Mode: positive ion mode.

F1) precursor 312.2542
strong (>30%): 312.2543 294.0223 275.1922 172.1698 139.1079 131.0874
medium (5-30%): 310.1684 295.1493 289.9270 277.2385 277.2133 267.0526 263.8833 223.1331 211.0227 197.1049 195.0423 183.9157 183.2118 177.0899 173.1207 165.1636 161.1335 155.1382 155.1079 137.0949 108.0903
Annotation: Ion formula probably C18H34NO3+. Another ion of the same compound would help confirm this. Retention time: 251 s.

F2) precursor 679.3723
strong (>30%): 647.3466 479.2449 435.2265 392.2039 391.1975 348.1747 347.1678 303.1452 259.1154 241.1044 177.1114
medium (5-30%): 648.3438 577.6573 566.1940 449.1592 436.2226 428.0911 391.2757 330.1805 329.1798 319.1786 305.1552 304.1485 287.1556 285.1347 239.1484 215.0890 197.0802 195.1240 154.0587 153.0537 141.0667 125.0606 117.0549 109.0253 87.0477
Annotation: Neutral losses: CH4O to 647.3466. Retention time: 170 s.

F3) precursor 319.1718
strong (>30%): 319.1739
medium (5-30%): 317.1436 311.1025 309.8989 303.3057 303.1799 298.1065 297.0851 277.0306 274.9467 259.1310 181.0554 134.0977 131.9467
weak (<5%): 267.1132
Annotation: Composition C13H28NaO7+; not identified further. Another ion of the same compound would help confirm this. Retention time: 149 s.

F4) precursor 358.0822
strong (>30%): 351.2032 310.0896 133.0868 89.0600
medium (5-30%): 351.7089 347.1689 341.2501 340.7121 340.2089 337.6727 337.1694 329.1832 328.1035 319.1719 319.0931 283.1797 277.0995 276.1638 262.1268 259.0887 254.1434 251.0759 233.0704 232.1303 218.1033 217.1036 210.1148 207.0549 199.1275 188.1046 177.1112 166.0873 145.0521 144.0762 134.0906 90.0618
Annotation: By mass alone: 89.0600 C4H9O2+. Retention time: 185 s.

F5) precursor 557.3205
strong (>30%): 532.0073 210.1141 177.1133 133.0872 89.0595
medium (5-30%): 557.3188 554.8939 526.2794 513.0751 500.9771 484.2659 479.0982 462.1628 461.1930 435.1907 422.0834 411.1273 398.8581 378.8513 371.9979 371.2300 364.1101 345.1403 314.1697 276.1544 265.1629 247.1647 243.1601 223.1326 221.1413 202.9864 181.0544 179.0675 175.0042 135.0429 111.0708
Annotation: Neutral losses: CH5N to 526.2794. By mass alone: 89.0595 C4H9O2+. Retention time: 233 s.

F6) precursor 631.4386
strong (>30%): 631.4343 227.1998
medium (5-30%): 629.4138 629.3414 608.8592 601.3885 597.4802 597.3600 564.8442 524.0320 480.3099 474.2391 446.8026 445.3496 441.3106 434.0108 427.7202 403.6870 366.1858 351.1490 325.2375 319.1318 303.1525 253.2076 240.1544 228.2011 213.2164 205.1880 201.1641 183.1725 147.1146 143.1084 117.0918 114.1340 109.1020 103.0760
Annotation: By mass alone: 143.1084 C8H15O2+, 109.1020 C8H13+. Retention time: 387 s.

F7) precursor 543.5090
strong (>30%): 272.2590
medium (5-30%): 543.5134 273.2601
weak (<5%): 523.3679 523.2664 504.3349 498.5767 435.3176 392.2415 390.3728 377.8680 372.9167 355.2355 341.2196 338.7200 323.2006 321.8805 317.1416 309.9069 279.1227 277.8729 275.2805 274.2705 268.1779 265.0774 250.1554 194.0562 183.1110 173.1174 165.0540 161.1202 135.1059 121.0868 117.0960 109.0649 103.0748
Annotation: Ion formula probably C32H67N2O4+. Retention time: 291 s.
Annotated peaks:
m/z 103.0748 C5H11O2+
m/z 272.2590 C16H34NO2+
m/z 543.5134 precursor

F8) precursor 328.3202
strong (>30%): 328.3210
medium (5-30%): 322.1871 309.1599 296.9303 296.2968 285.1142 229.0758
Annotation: Ion formula probably C20H42NO2+. A better scan would help confirm this. Retention time: 372 s.

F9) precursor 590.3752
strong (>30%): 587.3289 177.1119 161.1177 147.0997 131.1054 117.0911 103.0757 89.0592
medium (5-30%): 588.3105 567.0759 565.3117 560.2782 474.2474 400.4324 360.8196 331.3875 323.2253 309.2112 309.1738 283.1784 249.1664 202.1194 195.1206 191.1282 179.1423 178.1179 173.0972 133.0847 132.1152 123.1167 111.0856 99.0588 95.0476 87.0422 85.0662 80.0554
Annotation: By mass alone: 132.1152 C5H14N3O+, 89.0592 C4H9O2+. Retention time: 305 s.

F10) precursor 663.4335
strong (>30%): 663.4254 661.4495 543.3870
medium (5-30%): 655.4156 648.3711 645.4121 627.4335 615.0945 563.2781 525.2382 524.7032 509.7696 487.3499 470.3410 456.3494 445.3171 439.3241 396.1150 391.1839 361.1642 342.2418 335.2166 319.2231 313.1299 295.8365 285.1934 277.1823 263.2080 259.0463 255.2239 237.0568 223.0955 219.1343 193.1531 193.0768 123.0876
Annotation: Ion formula probably C32H64NaO12+. Another ion of the same compound would help confirm this. Retention time: 379 s.

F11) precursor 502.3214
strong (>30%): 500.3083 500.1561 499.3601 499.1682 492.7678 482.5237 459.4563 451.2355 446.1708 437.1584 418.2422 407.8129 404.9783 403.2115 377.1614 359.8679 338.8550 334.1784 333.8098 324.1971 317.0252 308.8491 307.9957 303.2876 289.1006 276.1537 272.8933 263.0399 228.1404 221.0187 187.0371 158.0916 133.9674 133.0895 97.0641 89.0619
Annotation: Composition C22H48NO11+; not identified further. A better scan would help confirm this. Much of the strong signal is not assigned to this ion. Retention time: 310 s.

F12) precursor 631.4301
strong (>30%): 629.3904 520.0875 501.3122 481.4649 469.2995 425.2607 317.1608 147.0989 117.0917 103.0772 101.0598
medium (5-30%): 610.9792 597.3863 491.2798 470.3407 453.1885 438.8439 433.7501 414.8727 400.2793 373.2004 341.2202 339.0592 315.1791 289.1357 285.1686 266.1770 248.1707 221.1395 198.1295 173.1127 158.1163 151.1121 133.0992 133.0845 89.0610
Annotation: By mass alone: 103.0772 C5H11O2+, 89.0610 C4H9O2+. Retention time: 342 s.

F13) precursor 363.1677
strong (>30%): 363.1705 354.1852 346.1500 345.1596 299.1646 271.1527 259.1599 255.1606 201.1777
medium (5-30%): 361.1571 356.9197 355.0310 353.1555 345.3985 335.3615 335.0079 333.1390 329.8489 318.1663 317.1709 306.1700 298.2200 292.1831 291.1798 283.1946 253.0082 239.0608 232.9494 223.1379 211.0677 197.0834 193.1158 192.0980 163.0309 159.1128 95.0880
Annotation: Neutral losses: H2O to 345.1596. Ranked ion formulas (unconfirmed): C19H24FN2O4+ 0.13; C17H23N4O5+ 0.10. Retention time: 334 s.

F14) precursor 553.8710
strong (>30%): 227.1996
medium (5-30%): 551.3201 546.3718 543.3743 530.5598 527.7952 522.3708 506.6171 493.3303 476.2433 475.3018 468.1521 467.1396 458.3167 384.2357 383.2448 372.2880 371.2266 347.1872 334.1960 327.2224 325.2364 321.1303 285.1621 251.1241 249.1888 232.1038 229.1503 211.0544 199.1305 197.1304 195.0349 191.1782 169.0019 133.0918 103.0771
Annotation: By mass alone: 103.0771 C5H11O2+. Retention time: 390 s.

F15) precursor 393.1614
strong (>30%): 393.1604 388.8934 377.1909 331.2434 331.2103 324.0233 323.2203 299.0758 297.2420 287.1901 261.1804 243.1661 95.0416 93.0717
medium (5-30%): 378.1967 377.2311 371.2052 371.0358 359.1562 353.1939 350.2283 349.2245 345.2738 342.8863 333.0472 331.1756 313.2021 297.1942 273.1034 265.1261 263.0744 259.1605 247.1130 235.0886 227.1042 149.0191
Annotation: Neutral losses: SO3 to 313.2021. By mass alone: 93.0717 C7H9+. Retention time: 361 s.

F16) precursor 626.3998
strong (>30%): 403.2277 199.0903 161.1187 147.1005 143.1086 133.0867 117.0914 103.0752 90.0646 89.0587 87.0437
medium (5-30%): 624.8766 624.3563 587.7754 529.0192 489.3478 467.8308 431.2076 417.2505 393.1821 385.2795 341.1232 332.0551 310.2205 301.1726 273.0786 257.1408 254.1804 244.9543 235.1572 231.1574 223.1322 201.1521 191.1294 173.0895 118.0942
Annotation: By mass alone: 143.1086 C8H15O2+, 89.0587 C4H9O2+, 87.0437 C4H7O2+. Retention time: 328 s.

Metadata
Sample origin: Homo sapiens
Mass spectrometer: maXis
Sample metadata: method: C18 reverse phase, ESI positive, maXis; clinical group: healthy; extract: ethanol-water 1:1; material: facial skin swab
Project: Shiseido skin samples
Tags: skin, beauty products
